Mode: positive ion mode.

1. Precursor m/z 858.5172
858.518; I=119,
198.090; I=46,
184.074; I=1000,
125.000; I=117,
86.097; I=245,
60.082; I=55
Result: Fragments with one fitting formula: 86.097 C5H12N+, 60.082 C3H10N+. RT = 9.4 min

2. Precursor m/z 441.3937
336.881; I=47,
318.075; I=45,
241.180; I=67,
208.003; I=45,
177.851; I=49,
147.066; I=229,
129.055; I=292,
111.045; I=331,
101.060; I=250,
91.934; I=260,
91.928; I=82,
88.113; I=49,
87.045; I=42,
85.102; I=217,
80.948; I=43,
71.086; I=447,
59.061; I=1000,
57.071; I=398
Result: Ion C27H53O4+, likely [M+H]+ of C27H52O4; structure open. Class: Fatty Acyls. RT = 9.4 min.
Annotated peaks: 241.180 = C14H25O3+ | 147.066 = C6H11O4+ | 129.055 = C6H9O3+ | 111.045 = C6H7O2+ | 101.060 = C5H9O2+ | 87.045 = C4H7O2+ | 85.102 = C6H13+ | 71.086 = C5H11+ | 57.071 = C4H9+
Possible structures for C27H52O4 [M+H]+ (probability): CCCCCCCCCCCCCOC(=O)CCCCC(=O)OCCCCCCCC (in silico) 0.14 | none of these 0.86

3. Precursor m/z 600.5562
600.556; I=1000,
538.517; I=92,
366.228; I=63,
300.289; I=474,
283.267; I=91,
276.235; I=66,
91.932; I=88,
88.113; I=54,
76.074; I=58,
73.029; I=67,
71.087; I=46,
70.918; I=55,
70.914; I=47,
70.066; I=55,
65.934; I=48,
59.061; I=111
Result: Ion formula probably C36H74NO5+. This scan alone may not settle the call. RT = 9.4 min.
Annotated peaks: 600.556 = C36H74NO5+ (precursor) | 300.289 = C18H38NO2+ | 283.267 = C18H35O2+ | 276.235 = C18H30NO+ | 88.113 = C5H14N+ | 73.029 = C3H5O2+ | 71.087 = C5H11+ | 70.066 = C4H8N+

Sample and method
Organism: Homo sapiens
Acquired on: Q-Exactive
Preparation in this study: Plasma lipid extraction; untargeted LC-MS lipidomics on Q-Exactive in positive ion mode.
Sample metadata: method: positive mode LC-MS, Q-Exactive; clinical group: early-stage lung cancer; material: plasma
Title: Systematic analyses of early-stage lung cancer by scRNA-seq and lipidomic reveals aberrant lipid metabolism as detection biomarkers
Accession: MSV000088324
